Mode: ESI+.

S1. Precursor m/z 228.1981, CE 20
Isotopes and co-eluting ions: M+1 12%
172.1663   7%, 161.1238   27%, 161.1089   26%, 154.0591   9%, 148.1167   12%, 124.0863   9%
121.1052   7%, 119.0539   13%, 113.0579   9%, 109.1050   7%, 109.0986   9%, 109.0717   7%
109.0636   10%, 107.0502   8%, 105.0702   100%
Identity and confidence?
No annotation. Elutes at 31 s.

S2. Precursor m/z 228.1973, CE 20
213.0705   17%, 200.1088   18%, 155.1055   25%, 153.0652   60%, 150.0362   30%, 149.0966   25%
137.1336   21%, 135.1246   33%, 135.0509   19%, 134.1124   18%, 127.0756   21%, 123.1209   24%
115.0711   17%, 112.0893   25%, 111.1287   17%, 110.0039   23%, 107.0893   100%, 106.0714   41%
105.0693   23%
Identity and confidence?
Composition C13H26NO2+; not identified further. This scan alone may not settle the call. Much of the strong signal is not assigned to this ion. Elutes at 31 s.

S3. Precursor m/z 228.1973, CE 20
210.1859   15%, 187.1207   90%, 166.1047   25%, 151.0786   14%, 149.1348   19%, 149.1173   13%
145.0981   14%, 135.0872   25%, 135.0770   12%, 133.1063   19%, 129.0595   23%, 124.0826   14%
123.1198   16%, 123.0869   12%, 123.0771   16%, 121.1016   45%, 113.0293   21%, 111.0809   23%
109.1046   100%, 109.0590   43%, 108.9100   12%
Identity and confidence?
Composition C13H26NO2+; not identified further. This scan alone may not settle the call. Much of the strong signal is not assigned to this ion. Elutes at 31 s.

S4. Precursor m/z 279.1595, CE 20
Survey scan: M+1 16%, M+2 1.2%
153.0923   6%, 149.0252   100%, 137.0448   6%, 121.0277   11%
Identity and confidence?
C16H23O4+; most likely C16H22O4 as [M+H]+. No structure assigned. Much of the strong signal is not assigned to this ion. Elutes at 78 s.

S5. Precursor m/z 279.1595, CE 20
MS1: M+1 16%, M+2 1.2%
177.9351   4%, 177.1267   5% C12H17O+, 155.1112   5%, 150.0267   16%, 149.0237   100% C8H5O3+, 121.0272   27% C7H5O2+
Which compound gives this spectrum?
C16H23O4+; most likely C16H22O4 as [M+H]+. No structure assigned. Class: Benzene and substituted derivatives. This scan alone may not settle the call. (p = 0.74). Elutes at 78 s.
Chance of each structure for C16H22O4 [M+H]+: Dibutyl phthalate, CCCCOC(=O)c1ccccc1C(=O)OCCCC, p=0.30 | Diisobutyl phthalate, CC(C)COC(=O)c1ccccc1C(=O)OCC(C)C, p=0.05 | not listed, p=0.65

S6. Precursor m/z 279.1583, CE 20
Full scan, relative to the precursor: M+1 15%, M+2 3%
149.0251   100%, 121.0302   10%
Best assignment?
Composition C16H23O4+; not identified further. This scan alone may not settle the call. Much of the strong signal is not assigned to this ion. Elutes at 79 s.

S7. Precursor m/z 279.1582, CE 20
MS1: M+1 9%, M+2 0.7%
150.0269   4%, 149.1872   6%, 149.0243   100% C8H5O3+, 121.0311   6%
Annotation?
C16H23O4+; most likely C16H22O4 as [M+H]+. No structure assigned. Class: Benzene and substituted derivatives. This scan alone may not settle the call. (p = 0.93). Elutes at 79 s.
Chance of each structure for C16H22O4 [M+H]+: Dibutyl phthalate, CCCCOC(=O)c1ccccc1C(=O)OCCCC, p=0.28 | Diisobutyl phthalate, CC(C)COC(=O)c1ccccc1C(=O)OCC(C)C, p=0.11 | MEHP, CCCCC(CC)COC(=O)c1ccccc1C(=O)O, p=0.03 | not listed, p=0.58

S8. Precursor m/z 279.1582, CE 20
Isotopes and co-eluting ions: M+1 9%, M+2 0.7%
161.1286   12%, 150.0229   13%, 149.0240   100% C8H5O3+, 137.1046   5%, 121.0251   6%, 109.1003   4% C8H13+
What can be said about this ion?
C16H23O4+; most likely C16H22O4 as [M+H]+. No structure assigned. Class: Benzene and substituted derivatives. (p = 0.81). Elutes at 80 s.
Chance of each structure for C16H22O4 [M+H]+: Dibutyl phthalate, CCCCOC(=O)c1ccccc1C(=O)OCCCC, p=0.34 | Diisobutyl phthalate, CC(C)COC(=O)c1ccccc1C(=O)OCC(C)C, p=0.07 | not listed, p=0.59

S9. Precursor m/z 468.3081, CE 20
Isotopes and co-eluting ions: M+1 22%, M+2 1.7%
468.3103   13% C22H47NO7P+ precursor, 258.2130   11%, 185.0848   31%, 184.0739   100% C5H15NO4P+, 125.0012   15%, 124.9947   4%
115.9456   4%, 105.1056   5%, 104.1086   83%
Which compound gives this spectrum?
Composition C22H47NO7P+; not identified further. This scan alone may not settle the call. (p = 0.92). Elutes at 81 s.

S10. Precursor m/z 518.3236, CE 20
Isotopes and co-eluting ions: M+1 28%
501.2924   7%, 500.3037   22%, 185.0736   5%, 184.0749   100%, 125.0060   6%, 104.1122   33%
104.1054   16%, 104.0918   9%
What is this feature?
Tentative composition C26H49NO7P+. Class: Glycerophospholipids. (p = 0.70). Elutes at 83 s.

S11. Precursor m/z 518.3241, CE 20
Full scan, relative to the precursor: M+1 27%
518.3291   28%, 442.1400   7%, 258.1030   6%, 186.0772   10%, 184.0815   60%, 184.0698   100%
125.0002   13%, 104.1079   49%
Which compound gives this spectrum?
Composition C26H49NO7P+; not identified further. Elutes at 84 s.

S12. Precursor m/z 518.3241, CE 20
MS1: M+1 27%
501.3217   6%, 500.3120   5% C26H47NO6P+ (loss of H2O), 185.1298   4%, 185.0826   6%, 184.0757   100% C12H10NO+, 184.0315   4%
124.9959   14%, 104.1069   69% C5H14NO+
Which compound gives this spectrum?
C26H49NO7P+; most likely C26H48NO7P as [M+H]+. No structure assigned. Class: Glycerophospholipids. (p = 0.87). Elutes at 84 s.

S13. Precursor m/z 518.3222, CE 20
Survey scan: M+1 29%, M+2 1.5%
501.3119   5%, 185.0788   6%, 184.0758   100% C12H10NO+, 124.9977   5%, 106.1112   7%, 105.1176   7%
104.1087   54%
Best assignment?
A weak lead: LPC 18:3, C26H48NO7P, [M+H]+. This scan alone may not settle the call. (p = 0.66). Elutes at 85 s.

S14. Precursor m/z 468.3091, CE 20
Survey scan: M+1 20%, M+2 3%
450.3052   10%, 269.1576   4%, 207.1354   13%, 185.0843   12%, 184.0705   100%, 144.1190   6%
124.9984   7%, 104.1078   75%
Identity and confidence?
Composition C22H47NO7P+; not identified further. This scan alone may not settle the call. Elutes at 85 s.

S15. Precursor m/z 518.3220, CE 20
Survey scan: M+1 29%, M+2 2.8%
518.3201   26% C26H49NO7P+ precursor, 500.3295   6%, 336.2575   8%, 185.0788   14%, 184.0757   100% C12H10NO+, 184.0621   80%
166.0508   6% C8H8NO3+, 125.0077   6%, 125.0012   14%, 120.0904   5%, 105.1130   8%, 105.1078   6%
104.1081   48% C5H14NO+
Identity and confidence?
A weak lead: LPC 18:3, C26H48NO7P, [M+H]+. (p = 0.68). Elutes at 86 s.

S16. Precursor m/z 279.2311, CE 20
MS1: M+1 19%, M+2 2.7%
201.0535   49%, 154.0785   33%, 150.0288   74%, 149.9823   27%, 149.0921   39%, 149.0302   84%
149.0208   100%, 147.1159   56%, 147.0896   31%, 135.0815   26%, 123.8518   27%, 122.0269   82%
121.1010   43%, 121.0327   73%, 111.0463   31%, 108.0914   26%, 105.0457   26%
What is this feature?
Tentative composition C18H31O2+. This scan alone may not settle the call. Much of the strong signal is not assigned to this ion. Elutes at 89 s.

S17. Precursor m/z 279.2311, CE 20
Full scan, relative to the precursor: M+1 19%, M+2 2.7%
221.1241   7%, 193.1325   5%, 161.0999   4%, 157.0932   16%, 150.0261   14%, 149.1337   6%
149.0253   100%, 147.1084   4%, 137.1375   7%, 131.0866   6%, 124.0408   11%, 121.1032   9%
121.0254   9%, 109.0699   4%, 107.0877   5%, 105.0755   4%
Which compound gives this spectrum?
Tentative composition C18H31O2+. This scan alone may not settle the call. Much of the strong signal is not assigned to this ion. Elutes at 89 s.

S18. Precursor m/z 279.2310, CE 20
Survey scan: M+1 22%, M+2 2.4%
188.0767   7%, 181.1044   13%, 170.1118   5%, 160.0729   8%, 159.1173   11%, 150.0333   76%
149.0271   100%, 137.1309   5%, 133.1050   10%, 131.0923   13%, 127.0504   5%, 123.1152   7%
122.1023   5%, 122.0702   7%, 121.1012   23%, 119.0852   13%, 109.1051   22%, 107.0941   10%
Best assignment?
Tentative composition C18H31O2+. This scan alone may not settle the call. Much of the strong signal is not assigned to this ion. Elutes at 89 s.

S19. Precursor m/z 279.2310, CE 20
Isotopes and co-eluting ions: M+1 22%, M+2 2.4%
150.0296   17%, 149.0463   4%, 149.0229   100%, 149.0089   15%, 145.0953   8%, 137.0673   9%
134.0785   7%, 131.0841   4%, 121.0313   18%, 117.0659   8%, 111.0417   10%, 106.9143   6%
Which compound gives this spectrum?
Tentative composition C18H31O2+. This scan alone may not settle the call. Much of the strong signal is not assigned to this ion. Elutes at 90 s.

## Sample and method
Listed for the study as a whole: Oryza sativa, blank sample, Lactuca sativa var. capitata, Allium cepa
Mass spectrometer: Waters Xevo G2 Q-Tof
This injection: tissue: caryopsis; biomaterial provider: National BioResource Project; strain: W1185
Study: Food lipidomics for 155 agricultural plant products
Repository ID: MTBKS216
